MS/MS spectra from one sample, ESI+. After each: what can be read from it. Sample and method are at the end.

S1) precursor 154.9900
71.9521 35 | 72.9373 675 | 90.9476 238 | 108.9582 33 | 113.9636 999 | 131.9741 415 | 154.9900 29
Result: Reads as inorganic or metal-containing ion. (p = 0.80). Eluted at 397 s.

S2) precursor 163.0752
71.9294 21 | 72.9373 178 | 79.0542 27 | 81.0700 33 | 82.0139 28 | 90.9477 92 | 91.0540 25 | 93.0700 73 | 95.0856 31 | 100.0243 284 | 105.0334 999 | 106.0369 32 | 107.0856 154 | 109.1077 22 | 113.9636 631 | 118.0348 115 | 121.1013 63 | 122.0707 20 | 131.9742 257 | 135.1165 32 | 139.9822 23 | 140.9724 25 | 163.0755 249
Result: The ion is C10H11O2+. Eluted at 398 s.

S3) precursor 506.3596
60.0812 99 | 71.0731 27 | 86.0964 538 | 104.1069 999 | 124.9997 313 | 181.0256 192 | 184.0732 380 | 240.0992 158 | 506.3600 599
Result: Tentatively the lipid LPC O-18:2 (C26H52NO6P, [M+H]+). (p = 0.50). Eluted at 398 s.
Peak assignments: 506.3600 C26H53NO6P+ (precursor); 240.0992 C8H19NO5P+; 184.0732 C5H15NO4P+; 181.0256 C5H10O5P+; 124.9997 C2H6O4P+; 104.1069 C5H14NO+; 86.0964 C5H12N+; 60.0812 C3H10N+

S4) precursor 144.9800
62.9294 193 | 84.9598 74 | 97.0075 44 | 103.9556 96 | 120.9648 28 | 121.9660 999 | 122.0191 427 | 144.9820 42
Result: Reads as inorganic or metal-containing ion. (p = 0.80). Eluted at 399 s.

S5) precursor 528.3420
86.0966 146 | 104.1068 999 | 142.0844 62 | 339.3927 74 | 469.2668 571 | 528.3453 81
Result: Probably LPC O-18:2, C26H52NO6P, as [M+Na]+. (p = 0.83). Eluted at 399 s.
Peak assignments: 528.3453 C26H52NNaO6P+ (precursor); 469.2668 C23H43NaO6P+ (loss of C3H9N); 142.0844 C5H13NNaO2+; 104.1068 C5H14NO+; 86.0966 C5H12N+

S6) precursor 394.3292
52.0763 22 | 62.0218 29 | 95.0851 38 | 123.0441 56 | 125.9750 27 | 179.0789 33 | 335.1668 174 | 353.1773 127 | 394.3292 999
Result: Tentative composition C24H44NO3+. A better scan would help confirm this. Eluted at 400 s.

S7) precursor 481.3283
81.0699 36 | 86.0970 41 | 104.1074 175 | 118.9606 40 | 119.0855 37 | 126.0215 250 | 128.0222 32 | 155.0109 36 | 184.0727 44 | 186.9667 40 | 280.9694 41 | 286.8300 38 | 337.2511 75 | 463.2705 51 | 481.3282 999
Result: Low-mass fragments fit 119.0855 C9H11+, 104.1074 C5H14NO+, 86.0970 C5H12N+, 81.0699 C6H9+. Possible markers: 104.1074 (choline). Eluted at 401 s.

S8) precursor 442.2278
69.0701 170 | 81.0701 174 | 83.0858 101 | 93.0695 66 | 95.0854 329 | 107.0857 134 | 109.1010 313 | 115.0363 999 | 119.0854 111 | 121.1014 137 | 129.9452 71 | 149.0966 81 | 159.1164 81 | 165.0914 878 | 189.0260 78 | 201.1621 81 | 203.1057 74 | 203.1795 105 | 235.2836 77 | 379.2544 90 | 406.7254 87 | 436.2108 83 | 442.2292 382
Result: [M+Na]+ of C24H34O6; a weak lead is COCC(Cc1ccc(OC)c(OC)c1)C(COC)Cc1ccc(OC)c(OC)c1 or something close to it. The selected precursor is its M+1 isotope peak. (p = 0.54). Eluted at 402 s.

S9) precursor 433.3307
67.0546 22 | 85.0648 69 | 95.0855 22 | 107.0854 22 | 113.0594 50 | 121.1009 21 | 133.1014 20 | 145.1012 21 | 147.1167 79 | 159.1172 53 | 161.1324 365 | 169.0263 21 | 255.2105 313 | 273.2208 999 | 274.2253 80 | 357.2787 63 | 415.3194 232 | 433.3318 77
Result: [M+H]+ of C27H44O4; a weak lead is Barbourgenin, CC1C2C(CC3C4CCC5CC(O)CCC5(C)C4CCC32C)OC12CCC(CO)CO2 or something close to it. (p = 0.51). Eluted at 403 s.
Peak assignments: 433.3318 C27H45O4+ (precursor); 415.3194 C27H43O3+ (loss of H2O); 357.2787 C24H37O2+ (loss of C3H8O2); 273.2208 C19H29O+; 255.2105 C19H27+; 161.1324 C12H17+; 159.1172 C12H15+; 147.1167 C11H15+; 113.0594 C6H9O2+; 85.0648 C5H9O+
Possible structures for C27H44O4 [M+H]+ (probability): Barbourgenin, CC1C2C(CC3C4CCC5CC(O)CCC5(C)C4CCC32C)OC12CCC(CO)CO2 (0.05); CC1C2C(CC3C4CCC5CC(O)CCC5(C)C4CCC32C)OC12CCC(C)(O)CO2 (0.05); CC1COC2(OC3CC4C5CCC6CC(O)CCC6(C)C5CCC4(C)C3C2C)C(O)C1 (0.04); CC1COC(C2(O)OC3CC4C5CCC6CC(O)CCC6(C)C5CCC4(C)C3C2C)C1 (0.03); other (0.83)

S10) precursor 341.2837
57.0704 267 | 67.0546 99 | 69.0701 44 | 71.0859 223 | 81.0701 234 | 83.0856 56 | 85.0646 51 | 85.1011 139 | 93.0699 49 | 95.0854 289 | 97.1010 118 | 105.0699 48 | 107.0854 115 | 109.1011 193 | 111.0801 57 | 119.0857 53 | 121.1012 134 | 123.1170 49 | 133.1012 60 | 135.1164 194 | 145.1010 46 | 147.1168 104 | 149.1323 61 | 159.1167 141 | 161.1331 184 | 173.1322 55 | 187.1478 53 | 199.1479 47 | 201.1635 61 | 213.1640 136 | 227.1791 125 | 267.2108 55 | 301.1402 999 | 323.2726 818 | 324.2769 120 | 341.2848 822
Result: The ion is C24H37O+. Class: Steroids and steroid derivatives. (p = 1.00). Eluted at 405 s.
Peak assignments: 341.2848 C24H37O+ (precursor); 323.2726 C24H35+ (loss of H2O); 267.2108 C20H27+ (loss of C4H10O); 227.1791 C17H23+; 213.1640 C16H21+; 201.1635 C15H21+; 199.1479 C15H19+; 187.1478 C14H19+; 173.1322 C13H17+; 161.1331 C12H17+; 159.1167 C12H15+; 149.1323 C11H17+; 147.1168 C11H15+; 145.1010 C11H13+; 135.1164 C10H15+; 133.1012 C10H13+; 123.1170 C9H15+; 121.1012 C9H13+; 119.0857 C9H11+; 111.0801 C7H11O+; 109.1011 C8H13+; 107.0854 C8H11+; 105.0699 C8H9+; 97.1010 C7H13+; 95.0854 C7H11+; 93.0699 C7H9+; 85.1011 C6H13+; 85.0646 C5H9O+; 83.0856 C6H11+; 81.0701 C6H9+; 71.0859 C5H11+; 69.0701 C5H9+; 67.0546 C5H7+; 57.0704 C4H9+
Possible structures (probability): CC(CCC=O)C1CCC2C3CCC4CC(O)CCC4(C)C3=CCC12C as [M+H-H2O]+ (0.04); CC(=O)CCCC1CCC2C3CC=C4CC(O)CCC4(C)C3CCC12C as [M+H-H2O]+ (0.03); Lithocholic acid, CC(CCC(=O)O)C1CCC2C3CCC4CC(O)CCC4(C)C3CCC12C as [M+H-2H2O]+ (0.03); other (0.90)

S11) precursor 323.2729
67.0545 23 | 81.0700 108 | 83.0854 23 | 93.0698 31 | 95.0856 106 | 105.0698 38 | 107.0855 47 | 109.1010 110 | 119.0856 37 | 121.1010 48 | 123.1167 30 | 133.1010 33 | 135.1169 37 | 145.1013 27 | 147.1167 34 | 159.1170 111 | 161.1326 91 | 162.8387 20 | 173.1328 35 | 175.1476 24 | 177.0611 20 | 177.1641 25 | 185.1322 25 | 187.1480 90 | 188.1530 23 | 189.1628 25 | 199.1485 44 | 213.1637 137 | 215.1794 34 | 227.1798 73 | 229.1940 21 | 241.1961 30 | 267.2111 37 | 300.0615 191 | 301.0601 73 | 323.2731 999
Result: The ion is C24H35+. (p = 0.94). Eluted at 406 s.
Peak assignments: 323.2731 C24H35+ (precursor); 267.2111 C20H27+ (loss of C4H8); 229.1940 C17H25+ (loss of C7H10); 227.1798 C17H23+ (loss of C7H12); 215.1794 C16H23+; 213.1637 C16H21+; 199.1485 C15H19+; 189.1628 C14H21+; 187.1480 C14H19+; 185.1322 C14H17+; 177.1641 C13H21+; 175.1476 C13H19+; 173.1328 C13H17+; 161.1326 C12H17+; 159.1170 C12H15+; 147.1167 C11H15+; 145.1013 C11H13+; 135.1169 C10H15+; 133.1010 C10H13+; 123.1167 C9H15+; 121.1010 C9H13+; 119.0856 C9H11+; 109.1010 C8H13+; 107.0855 C8H11+; 105.0698 C8H9+; 95.0856 C7H11+; 93.0698 C7H9+; 83.0854 C6H11+; 81.0700 C6H9+; 67.0545 C5H7+

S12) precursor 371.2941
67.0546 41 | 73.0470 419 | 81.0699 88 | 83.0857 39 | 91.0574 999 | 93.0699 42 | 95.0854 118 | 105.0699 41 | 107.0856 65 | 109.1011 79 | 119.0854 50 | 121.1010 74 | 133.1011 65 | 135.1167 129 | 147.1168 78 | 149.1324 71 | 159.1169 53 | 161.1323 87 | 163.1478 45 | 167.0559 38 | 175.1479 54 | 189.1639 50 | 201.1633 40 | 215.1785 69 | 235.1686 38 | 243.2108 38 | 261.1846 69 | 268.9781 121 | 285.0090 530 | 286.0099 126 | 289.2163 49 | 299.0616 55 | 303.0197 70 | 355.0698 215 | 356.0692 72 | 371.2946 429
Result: The ion is C25H39O2+. Much of the strong signal is not assigned to this ion. Eluted at 407 s.

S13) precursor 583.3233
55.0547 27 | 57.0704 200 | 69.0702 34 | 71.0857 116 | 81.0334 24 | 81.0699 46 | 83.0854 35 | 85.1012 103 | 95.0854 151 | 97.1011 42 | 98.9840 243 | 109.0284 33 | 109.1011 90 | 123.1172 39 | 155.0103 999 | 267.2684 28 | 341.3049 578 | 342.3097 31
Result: Probably LPI 18:0, C27H53O12P, as [M+H-H2O]+. (p = 0.82). Eluted at 407 s.
Peak assignments: 341.3049 C21H41O3+; 155.0103 C3H8O5P+; 109.1011 C8H13+; 98.9840 H4O4P+; 97.1011 C7H13+; 95.0854 C7H11+; 85.1012 C6H13+; 81.0699 C6H9+; 71.0857 C5H11+; 57.0704 C4H9+

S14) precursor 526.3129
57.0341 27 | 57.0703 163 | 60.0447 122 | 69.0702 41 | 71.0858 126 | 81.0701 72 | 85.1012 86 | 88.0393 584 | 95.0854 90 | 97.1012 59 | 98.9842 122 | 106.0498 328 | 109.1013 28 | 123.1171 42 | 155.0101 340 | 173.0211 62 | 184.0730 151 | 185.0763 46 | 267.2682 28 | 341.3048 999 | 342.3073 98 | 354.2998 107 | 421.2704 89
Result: Tentatively the lipid LPS 18:0 (C24H48NO9P, [M+H]+). (p = 0.92). Eluted at 407 s.
Peak assignments: 421.2704 C21H42O6P+; 354.2998 C21H40NO3+; 341.3048 C21H41O3+; 184.0730 C5H15NO4P+; 173.0211 C3H10O6P+; 155.0101 C3H8O5P+; 123.1171 C9H15+; 106.0498 C3H8NO3+; 98.9842 H4O4P+; 97.1012 C7H13+; 95.0854 C7H11+; 88.0393 C3H6NO2+; 85.1012 C6H13+; 81.0701 C6H9+; 71.0858 C5H11+; 69.0702 C5H9+; 60.0447 C2H6NO+; 57.0703 C4H9+

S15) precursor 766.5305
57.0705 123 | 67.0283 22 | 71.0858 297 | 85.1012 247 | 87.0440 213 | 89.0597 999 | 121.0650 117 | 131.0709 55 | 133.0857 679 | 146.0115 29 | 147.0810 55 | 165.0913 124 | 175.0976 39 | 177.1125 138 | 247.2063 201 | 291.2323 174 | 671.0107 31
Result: [M+NH4]+ of C39H72O13; a weak lead is CCCCCCCCCc1ccc(OCCOCCOCCOCCOCCOCCOCCOCCOCCOCCOCCOCCO)cc1 or something close to it. Class: Phenol ethers. (p = 0.53). Eluted at 410 s.
Peak assignments: 291.2323 C19H31O2+; 247.2063 C17H27O+; 177.1125 C8H17O4+; 165.0913 C10H13O2+; 147.0810 C10H11O+; 133.0857 C6H13O3+; 131.0709 C6H11O3+; 121.0650 C8H9O+; 89.0597 C4H9O2+; 87.0440 C4H7O2+; 85.1012 C6H13+; 71.0858 C5H11+; 57.0705 C4H9+
Possible structures for C39H72O13 [M+NH4]+ (probability): CCCCCCCCCc1ccc(OCCOCCOCCOCCOCCOCCOCCOCCOCCOCCOCCOCCO)cc1 (0.34); CCCCCCC(C)(C)c1ccc(OCCOCCOCCOCCOCCOCCOCCOCCOCCOCCOCCOCCO)cc1 (0.10); CCC(C)CCC(CC)c1ccc(OCCOCCOCCOCCOCCOCCOCCOCCOCCOCCOCCOCCO)cc1 (0.06); CCCCC(CCCC)c1ccc(OCCOCCOCCOCCOCCOCCOCCOCCOCCOCCOCCOCCO)cc1 (0.03); other (0.47)

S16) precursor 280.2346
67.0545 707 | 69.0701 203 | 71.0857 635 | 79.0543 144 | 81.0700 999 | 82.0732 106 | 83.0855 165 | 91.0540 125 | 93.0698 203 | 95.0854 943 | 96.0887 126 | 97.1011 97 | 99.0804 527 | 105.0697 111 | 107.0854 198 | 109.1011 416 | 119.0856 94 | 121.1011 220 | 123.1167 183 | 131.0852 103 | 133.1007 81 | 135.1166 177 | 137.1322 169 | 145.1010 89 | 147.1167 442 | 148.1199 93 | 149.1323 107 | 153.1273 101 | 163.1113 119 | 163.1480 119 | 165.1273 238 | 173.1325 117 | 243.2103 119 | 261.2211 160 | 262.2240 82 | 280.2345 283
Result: Tentative composition C18H31O2+. The selected precursor is its M+1 isotope peak. (p = 0.82). Eluted at 411 s.

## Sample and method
Sample origin: Mus musculus
Mass spectrometer: Q Exactive
Latitude and longitude as deposited: 42.06 N, 87.67 W
Material: stool
Strain: C57BL/6N
Extract: methanol-water (1:1)
Treatment: MV
Time: post stress
Sleep: ad libitum
Method: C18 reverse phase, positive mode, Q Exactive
Data set: ONR Primary - Stool
MassIVE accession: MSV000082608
